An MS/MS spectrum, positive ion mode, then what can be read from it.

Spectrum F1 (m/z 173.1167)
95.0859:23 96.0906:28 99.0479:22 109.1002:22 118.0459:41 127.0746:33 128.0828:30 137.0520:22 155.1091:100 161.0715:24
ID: Best ion formula, uncertain: C9H17O3+. RT = 1.1 min

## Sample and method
Source given for the study: environmental samples
Mass spectrometer: maXis
Study design: MS/MS data were collected from surfaces inside houses along a gradient of urbanization in the Amazon. Samples are from walls and floors in kitchens, bedrooms and living rooms of villages.
Material: house surface swab
Setting: houses along an urbanization gradient, Amazon
Data set: Amazon urbanization - housing analysis
Repository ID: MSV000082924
